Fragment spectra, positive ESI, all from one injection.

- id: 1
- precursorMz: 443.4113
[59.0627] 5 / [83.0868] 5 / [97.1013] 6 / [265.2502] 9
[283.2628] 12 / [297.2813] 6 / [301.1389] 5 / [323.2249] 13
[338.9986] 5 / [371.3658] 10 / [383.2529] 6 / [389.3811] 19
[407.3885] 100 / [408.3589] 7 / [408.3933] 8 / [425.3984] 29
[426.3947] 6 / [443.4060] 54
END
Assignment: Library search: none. Candidate ion formulas, none certain: C27H55O4+ (46% of fragment height). Top candidate: [M+H]+ of C27H54O4. Assuming C27H55O4+: assigned ions: 425.3984 C27H53O3+, 407.3885 C27H51O2+, 371.3658 C27H47+, 283.2628 C18H35O2+, 97.1013 C7H13+. Mass differences fit 3 H2O to 389.3811. Retention 3.0 min.

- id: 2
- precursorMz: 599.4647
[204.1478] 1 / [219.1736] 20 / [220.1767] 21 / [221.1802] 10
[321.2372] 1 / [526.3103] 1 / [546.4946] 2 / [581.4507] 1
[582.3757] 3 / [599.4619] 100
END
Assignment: Tentative composition C36H64NaO5+. Another ion of the same compound would help confirm this. Retention 3.3 min.

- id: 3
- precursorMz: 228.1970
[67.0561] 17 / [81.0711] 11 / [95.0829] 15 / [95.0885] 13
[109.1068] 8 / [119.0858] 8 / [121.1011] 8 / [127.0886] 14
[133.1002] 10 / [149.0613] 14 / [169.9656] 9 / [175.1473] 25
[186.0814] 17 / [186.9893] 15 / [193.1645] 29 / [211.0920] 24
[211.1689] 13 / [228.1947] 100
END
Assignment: The ion is C13H26NO2+. This scan alone may not settle the call. Retention 3.3 min.

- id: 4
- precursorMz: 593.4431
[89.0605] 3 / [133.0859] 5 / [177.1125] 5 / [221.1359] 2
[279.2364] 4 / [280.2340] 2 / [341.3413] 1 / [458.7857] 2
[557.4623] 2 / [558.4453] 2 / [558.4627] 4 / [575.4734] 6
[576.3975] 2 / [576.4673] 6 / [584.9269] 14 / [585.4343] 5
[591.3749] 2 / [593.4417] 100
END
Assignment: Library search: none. No confident formula. Small ions: 133.0859 C6H13O3+, 89.0605 C4H9O2+. Possible markers: 133.0859 (polyethylene glycol unit), 89.0605 (polyethylene glycol unit). Retention 3.5 min.

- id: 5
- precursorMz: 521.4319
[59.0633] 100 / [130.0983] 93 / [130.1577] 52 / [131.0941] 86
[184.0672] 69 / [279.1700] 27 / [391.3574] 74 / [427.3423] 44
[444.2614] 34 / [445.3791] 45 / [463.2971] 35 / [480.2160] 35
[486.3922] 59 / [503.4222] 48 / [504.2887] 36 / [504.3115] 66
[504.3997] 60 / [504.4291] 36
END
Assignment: Tentative composition C31H57N2O4+. Retention 3.6 min.

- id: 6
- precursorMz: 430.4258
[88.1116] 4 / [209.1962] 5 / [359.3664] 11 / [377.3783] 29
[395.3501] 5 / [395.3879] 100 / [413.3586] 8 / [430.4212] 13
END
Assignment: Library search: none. Candidate ion formulas, none certain: C26H56NO3+ (44% of fragment height). Top candidate: [M+H]+ of C26H55NO3. Assuming C26H56NO3+: assigned ions: 395.3879 C26H51O2+, 377.3783 C26H49O+, 359.3664 C26H47+, 88.1116 C5H14N+. Mass differences fit H2O + NH3 to 395.3879. Retention 3.8 min.

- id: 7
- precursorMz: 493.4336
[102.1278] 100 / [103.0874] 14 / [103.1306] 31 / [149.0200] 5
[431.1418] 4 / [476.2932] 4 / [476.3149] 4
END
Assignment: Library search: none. No confident formula. Small ions: 103.0874 C4H11N2O+, 102.1278 C6H16N+. Retention 4.0 min.

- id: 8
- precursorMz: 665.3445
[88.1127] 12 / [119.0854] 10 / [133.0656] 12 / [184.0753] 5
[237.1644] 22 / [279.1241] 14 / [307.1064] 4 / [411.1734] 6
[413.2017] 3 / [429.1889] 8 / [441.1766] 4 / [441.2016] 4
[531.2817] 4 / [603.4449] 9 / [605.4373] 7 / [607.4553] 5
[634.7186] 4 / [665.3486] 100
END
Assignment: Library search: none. No confident formula. Small ions: 119.0854 C9H11+, 88.1127 C5H14N+. Retention 4.3 min.

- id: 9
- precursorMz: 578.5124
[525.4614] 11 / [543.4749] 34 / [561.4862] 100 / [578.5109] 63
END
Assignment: Likely formula C36H64O4 ([M+NH4]+, ion C36H68NO4+). Class: Fatty Acyls. (p = 0.86). Retention 4.5 min.
Fragment ions: 578.5109 precursor; 561.4862 C36H65O4+ loss of NH3; 543.4749 C36H63O3+ loss of H2O + NH3
Ranked candidates for C36H64O4 [M+NH4]+: CCCCCCC1C=CC(CCCCCCCC(=O)O)C(C=CCCCCCCCC(=O)O)C1CCCCCC: 30%; CCCCCC=CCC1C(CCCCCC)C=CC(CCCCCCCC(=O)O)C1CCCCCCCC(=O)O: 13%; CCCCCC1C=CC(CCCCCCCCC(=O)O)C(C=CCCCCCCCCC(=O)O)C1CCCCC: 9%; not listed: 48%

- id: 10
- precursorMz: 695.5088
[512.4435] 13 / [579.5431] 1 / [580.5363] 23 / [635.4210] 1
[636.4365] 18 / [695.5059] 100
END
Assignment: The ion is C37H73N2NaO6P+. Class: Sphingolipids. (p = 0.98). Retention 4.6 min.
Fragment ions: 695.5059 precursor; 636.4365 C34H64NNaO6P+ loss of C3H9N

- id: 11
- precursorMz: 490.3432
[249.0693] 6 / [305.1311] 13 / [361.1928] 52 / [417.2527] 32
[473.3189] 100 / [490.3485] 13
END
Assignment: Tentative composition C29H49NO3P+. (p = 0.64). Retention 4.6 min.
Fragment ions: 490.3485 precursor; 473.3189 C29H46O3P+ loss of NH3; 361.1928 C21H30O3P+ loss of C8H19N; 305.1311 C17H22O3P+ loss of C12H27N
Ranked candidates for C29H45O3P [M+NH4]+: bis(2,4-ditert-butylphenyl) methyl phosphite, COP(Oc1ccc(C(C)(C)C)cc1C(C)(C)C)Oc1ccc(C(C)(C)C)cc1C(C)(C)C: 30%; CC(C)(C)c1ccc(OP(C)(=O)Oc2ccc(C(C)(C)C)cc2C(C)(C)C)c(C(C)(C)C)c1: 11%; not listed: 59%

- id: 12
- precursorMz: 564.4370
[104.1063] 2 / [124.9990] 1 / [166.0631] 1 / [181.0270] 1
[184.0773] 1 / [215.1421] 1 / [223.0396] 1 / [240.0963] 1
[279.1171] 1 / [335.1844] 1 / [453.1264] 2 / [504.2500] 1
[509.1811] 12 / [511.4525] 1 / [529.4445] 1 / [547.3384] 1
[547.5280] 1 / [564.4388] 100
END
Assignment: Tentative composition C30H63NO6P+. Retention 4.7 min.

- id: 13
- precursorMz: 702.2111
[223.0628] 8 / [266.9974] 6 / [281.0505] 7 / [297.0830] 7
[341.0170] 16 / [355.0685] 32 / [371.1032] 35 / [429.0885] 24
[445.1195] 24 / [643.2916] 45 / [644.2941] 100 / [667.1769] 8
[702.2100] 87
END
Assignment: Reads as siloxane background ion. This scan alone may not settle the call. (p = 0.93). Retention 4.8 min.

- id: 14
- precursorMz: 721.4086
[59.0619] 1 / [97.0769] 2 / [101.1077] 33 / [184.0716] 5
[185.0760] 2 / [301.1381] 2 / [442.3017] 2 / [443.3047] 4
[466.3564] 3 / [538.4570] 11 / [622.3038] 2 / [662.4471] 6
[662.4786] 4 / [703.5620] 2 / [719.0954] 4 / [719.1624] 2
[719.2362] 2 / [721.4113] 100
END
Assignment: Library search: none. No confident formula. Small ions: 101.1077 C5H13N2+, 97.0769 C5H9N2+. Retention 4.9 min.

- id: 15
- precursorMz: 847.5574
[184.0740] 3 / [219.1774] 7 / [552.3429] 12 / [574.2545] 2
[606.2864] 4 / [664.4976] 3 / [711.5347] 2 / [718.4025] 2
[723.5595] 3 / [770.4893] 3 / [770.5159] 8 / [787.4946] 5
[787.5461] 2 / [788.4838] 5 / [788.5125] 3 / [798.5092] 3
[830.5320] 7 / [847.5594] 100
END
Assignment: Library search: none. No confident formula. Mass differences fit NH3 to 830.5320, C3H9N to 788.4838. Retention 5.4 min.

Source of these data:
Method: QTOF positive mode
Run type: pooled QC
Study: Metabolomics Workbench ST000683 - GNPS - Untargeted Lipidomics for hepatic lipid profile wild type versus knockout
Tags: Metabolomics Workbench, ST000683, MS analysis
